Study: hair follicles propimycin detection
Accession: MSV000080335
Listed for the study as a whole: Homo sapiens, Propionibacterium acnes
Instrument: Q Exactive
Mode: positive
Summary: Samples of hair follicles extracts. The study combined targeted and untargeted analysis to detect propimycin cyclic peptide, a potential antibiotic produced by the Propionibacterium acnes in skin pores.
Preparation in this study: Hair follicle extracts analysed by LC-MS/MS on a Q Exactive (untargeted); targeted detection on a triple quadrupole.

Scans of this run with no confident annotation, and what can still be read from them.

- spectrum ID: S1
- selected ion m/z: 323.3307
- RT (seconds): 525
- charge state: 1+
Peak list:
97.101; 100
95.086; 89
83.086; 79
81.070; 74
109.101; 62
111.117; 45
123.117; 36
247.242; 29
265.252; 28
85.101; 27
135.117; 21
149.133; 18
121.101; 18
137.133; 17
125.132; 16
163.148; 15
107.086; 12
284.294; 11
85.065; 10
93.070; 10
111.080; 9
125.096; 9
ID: Tentative composition C22H43O+.

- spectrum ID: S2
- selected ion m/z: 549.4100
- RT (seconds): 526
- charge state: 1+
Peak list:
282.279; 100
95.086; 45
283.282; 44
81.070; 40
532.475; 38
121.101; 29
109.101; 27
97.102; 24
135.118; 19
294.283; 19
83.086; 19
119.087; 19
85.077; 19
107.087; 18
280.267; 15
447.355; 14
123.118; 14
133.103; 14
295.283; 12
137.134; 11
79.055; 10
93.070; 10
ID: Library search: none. No confident formula. Fragments with one fitting formula: 109.101 C8H13+, 107.087 C8H11+, 95.086 C7H11+, 93.070 C7H9+, 85.077 C4H9N2+, 83.086 C6H11+, 81.070 C6H9+, 79.055 C6H7+.

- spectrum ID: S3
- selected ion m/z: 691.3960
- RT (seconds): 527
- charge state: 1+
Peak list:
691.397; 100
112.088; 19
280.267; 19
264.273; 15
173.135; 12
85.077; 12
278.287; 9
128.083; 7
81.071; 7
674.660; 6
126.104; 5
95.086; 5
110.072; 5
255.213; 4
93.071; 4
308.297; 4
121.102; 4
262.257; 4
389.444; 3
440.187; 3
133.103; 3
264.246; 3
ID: Tentative composition C40H60KO7+. This ion alone may not settle the call.

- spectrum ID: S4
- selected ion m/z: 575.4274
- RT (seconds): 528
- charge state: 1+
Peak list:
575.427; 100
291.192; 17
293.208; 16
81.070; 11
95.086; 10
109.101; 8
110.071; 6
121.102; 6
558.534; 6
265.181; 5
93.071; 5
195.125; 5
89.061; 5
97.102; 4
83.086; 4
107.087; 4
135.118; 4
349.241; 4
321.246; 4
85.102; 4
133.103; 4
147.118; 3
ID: Tentative composition C33H60NaO6+.

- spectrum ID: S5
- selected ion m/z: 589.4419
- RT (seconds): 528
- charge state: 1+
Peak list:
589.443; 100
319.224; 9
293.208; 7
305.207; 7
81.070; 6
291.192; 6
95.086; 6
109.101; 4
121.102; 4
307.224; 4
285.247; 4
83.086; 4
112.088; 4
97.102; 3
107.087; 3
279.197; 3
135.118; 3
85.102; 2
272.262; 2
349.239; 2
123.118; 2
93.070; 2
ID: Tentative composition C34H62NaO6+.

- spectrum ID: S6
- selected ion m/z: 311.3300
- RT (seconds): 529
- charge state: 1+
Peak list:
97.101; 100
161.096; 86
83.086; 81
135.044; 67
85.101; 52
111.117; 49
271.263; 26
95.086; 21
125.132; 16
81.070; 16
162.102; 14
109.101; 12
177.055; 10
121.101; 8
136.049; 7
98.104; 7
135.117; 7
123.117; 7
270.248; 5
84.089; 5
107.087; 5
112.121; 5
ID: Tentative composition C21H43O+. This scan alone may not settle the call.

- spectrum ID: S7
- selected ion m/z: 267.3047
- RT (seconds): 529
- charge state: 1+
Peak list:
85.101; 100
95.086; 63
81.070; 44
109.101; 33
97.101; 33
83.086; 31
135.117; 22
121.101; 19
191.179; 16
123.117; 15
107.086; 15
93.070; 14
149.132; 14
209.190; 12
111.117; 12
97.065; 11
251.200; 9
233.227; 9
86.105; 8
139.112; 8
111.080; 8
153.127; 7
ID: Tentative composition C19H39+.

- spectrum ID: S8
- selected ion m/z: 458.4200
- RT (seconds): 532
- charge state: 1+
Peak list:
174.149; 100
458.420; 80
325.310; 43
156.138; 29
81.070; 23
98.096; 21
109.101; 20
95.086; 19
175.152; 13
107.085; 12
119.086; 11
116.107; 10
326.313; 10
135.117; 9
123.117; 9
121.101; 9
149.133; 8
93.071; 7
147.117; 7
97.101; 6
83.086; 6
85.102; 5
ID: Tentative composition C27H56NO4+.

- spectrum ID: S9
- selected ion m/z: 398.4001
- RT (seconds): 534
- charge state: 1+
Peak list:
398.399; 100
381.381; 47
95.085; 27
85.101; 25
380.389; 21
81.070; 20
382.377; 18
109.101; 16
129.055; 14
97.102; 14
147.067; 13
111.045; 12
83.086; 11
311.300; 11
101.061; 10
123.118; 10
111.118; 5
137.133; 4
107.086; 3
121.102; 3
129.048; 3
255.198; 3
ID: Tentative composition C25H52NO2+.

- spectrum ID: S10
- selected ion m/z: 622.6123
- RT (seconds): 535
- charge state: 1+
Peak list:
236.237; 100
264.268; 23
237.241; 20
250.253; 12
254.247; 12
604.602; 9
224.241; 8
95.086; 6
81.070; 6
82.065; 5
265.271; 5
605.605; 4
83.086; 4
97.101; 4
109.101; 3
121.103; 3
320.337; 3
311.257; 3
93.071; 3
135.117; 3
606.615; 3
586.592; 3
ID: Fragment formulas: 264.268 C18H34N+, 250.253 C17H32N+, 236.237 C16H30N+. C40H80NO3+; most likely C40H79NO3 as [M+H]+. No structure assigned. Class: Sphingolipids.

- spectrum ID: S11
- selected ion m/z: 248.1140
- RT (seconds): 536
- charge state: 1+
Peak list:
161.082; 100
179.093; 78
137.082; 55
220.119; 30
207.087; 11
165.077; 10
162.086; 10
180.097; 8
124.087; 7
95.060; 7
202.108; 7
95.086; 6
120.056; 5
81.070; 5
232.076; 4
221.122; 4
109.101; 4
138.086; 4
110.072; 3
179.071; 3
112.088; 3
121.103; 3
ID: Fragment formulas: 179.093 C8H11N4O+, 161.082 C8H9N4+. Tentative composition C11H14N5O2+.

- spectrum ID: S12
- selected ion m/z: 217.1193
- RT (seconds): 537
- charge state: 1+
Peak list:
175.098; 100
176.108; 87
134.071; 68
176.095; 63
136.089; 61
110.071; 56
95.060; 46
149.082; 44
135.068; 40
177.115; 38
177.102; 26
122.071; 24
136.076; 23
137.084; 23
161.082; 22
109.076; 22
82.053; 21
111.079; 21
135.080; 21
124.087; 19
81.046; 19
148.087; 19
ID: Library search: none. No confident formula. Fragments with one fitting formula: 109.076 C6H9N2+, 95.060 C5H7N2+, 81.046 C4H5N2+.

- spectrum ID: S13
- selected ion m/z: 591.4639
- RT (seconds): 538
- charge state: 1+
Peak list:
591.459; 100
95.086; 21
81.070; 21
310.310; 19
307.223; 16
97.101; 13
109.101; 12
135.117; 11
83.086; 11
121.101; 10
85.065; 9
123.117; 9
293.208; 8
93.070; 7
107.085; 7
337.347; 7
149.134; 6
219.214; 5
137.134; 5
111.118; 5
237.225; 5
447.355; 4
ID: Tentative composition C34H64NaO6+. Class: Glycerolipids.

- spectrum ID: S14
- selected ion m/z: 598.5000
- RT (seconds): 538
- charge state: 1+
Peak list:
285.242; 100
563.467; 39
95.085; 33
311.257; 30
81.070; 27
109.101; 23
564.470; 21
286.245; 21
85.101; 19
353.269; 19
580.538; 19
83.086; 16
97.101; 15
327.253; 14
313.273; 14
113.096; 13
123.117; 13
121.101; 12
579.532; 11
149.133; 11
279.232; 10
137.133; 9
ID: Tentative composition C35H68NO6+. This ion alone may not settle the call.

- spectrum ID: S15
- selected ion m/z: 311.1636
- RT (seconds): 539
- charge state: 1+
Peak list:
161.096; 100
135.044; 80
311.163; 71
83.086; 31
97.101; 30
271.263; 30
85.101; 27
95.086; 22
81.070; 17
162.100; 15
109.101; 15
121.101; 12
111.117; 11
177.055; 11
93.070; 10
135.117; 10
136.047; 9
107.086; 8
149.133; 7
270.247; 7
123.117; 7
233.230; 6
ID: Likely Avobenzone, COc1ccc(C(=O)CC(=O)c2ccc(C(C)(C)C)cc2)cc1 (C20H22O3, [M+H]+). Class: Linear 1,3-diarylpropanoids.
Candidates for C20H22O3 [M+H]+, with the chance of each: Avobenzone, COc1ccc(C(=O)CC(=O)c2ccc(C(C)(C)C)cc2)cc1: 0.81 | 1-(4-tert-butylphenyl)-3-(3-methoxyphenyl)propane-1,3-dione, COc1cccc(C(=O)CC(=O)c2ccc(C(C)(C)C)cc2)c1: 0.05 | Cc1ccc(O)c(C(=O)CC(=O)c2ccc(C(C)(C)C)cc2)c1: 0.04 | something else: 0.10

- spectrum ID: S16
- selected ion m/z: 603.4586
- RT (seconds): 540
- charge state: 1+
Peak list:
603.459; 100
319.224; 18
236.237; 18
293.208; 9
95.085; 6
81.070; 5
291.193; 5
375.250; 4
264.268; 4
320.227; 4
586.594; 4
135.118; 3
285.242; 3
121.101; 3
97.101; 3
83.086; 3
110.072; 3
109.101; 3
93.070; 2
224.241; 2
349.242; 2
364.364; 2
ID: Tentative composition C35H64NaO6+.

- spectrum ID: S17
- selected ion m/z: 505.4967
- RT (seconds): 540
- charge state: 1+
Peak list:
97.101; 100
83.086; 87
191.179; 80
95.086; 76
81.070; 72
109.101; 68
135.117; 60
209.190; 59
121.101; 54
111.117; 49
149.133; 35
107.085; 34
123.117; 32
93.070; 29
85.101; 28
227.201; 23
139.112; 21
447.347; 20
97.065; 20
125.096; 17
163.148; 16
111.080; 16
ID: C34H65O2+; most likely C34H64O2 as [M+H]+. No structure assigned. Class: Fatty Acyls.
Candidates for C34H64O2 [M+H]+, with the chance of each: [(Z)-icos-8-enyl] (Z)-tetradec-6-enoate, CCCCCCCC=CCCCCC(=O)OCCCCCCCC=CCCCCCCCCCCC: 0.30 | something else: 0.70

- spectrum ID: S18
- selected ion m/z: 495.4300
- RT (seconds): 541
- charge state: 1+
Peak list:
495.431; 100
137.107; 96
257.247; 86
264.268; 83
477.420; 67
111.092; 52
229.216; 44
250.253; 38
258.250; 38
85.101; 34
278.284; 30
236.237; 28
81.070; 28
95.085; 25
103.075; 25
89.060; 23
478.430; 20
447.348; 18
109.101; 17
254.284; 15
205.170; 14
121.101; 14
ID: Tentative composition C33H55N2O+.

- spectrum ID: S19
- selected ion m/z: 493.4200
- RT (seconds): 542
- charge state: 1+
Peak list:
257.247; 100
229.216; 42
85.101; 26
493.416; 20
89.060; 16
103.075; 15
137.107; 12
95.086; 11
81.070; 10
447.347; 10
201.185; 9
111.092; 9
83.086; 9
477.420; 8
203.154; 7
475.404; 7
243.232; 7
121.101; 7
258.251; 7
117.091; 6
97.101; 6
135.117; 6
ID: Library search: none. No confident formula. Fragments with one fitting formula: 137.107 C8H13N2+, 111.092 C6H11N2+, 97.101 C7H13+, 95.086 C7H11+, 89.060 C4H9O2+, 85.101 C6H13+, 83.086 C6H11+, 81.070 C6H9+.

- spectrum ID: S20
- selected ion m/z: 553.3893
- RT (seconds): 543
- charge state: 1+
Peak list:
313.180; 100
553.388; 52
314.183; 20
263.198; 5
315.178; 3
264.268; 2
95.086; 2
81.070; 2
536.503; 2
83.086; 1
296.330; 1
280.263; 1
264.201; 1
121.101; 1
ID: Peaks explained: 313.180 C15H30NaO3S+, 263.198 C15H28NaO2+. C30H58NaO5S+; most likely C30H58O5S as [M+Na]+. No structure assigned.
Candidates for C30H58O5S [M+Na]+, with the chance of each: Didodecyl 3,3'-sulphinylbispropionate, CCCCCCCCCCCCOC(=O)CC[S+]([O-])CCC(=O)OCCCCCCCCCCCC: 0.37 | something else: 0.63

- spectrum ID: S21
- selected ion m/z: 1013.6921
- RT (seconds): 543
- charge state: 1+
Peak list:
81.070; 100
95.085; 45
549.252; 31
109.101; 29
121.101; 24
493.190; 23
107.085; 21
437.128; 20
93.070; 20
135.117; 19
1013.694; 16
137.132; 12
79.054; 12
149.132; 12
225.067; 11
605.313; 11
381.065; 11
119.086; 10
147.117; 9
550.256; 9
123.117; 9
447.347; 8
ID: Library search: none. No confident formula. Fragments with one fitting formula: 149.132 C11H17+, 137.132 C10H17+, 109.101 C8H13+, 107.085 C8H11+, 95.085 C7H11+, 93.070 C7H9+, 81.070 C6H9+, 79.054 C6H7+.

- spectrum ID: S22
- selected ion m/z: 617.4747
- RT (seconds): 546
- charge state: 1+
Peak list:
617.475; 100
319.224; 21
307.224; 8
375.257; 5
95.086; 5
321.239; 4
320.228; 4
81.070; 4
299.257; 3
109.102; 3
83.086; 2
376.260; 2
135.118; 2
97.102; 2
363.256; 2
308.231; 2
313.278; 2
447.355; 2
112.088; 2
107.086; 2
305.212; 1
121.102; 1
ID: Assigned ions: 319.224 C18H32NaO3+, 307.224 C17H32NaO3+, 95.086 C7H11+. Tentative composition C36H66NaO6+.
